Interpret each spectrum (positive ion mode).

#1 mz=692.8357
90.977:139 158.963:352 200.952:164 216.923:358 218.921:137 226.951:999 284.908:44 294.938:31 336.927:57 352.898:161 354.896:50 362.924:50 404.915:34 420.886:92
Reads as inorganic or metal-containing ion. Confidence 0.80. Elutes at 730 s.

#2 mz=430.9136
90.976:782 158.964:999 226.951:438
Likely salt cluster ion: C6H6O12Na7+. Confidence 0.84. Elutes at 733 s.

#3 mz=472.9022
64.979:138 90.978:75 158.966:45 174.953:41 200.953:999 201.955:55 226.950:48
Reads as inorganic or metal-containing ion. Confidence 0.80. Elutes at 730 s.

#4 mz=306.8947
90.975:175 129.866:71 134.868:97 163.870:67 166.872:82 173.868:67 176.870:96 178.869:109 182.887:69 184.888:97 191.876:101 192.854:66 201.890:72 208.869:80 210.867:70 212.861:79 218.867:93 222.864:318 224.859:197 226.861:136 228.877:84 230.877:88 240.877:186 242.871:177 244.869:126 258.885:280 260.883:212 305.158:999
Reads as inorganic or metal-containing ion. Confidence 0.65. Elutes at 735 s.

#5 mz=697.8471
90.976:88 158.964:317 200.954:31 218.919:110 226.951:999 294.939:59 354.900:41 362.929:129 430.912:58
Reads as inorganic or metal-containing ion. Confidence 0.80. Elutes at 713 s.

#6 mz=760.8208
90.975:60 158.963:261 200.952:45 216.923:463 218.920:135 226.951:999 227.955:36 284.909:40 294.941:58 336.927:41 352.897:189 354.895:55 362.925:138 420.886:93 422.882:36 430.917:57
Likely salt cluster ion: C10H10O20ClNa12+. Confidence 0.61. Elutes at 717 s.

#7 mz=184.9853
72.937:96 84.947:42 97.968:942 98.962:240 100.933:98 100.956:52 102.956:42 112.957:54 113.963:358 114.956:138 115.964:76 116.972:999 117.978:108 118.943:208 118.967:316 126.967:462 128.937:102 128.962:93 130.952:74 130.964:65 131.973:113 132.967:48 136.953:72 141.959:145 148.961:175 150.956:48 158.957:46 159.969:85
Reads as inorganic or metal-containing ion. Confidence 0.80. Elutes at 736 s.

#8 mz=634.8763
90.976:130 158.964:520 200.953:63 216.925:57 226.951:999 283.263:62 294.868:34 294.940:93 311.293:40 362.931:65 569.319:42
Reads as inorganic or metal-containing ion. Confidence 0.80. Elutes at 724 s.

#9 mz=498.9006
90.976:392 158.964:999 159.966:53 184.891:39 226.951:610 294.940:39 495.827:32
Likely salt cluster ion: C7H3O10F6Na6+. Confidence 0.96. Elutes at 725 s.

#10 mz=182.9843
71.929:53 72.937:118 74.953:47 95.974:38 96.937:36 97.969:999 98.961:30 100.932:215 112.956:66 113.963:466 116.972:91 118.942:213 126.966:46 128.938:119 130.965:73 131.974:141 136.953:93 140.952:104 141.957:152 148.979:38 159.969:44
Reads as inorganic or metal-containing ion. Confidence 0.80. Elutes at 741 s.

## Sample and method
Source given for the study: Marine Sediment
Instrument: impact
Run details: method: C18 RP-UHPLC, positive mode, Bruker maXis Impact; extract: 50% methanol; material: marine reef sediment
Title: SEED Sediment Samples Dec 2018
Keywords: Marine Sediment, Reef, Soil
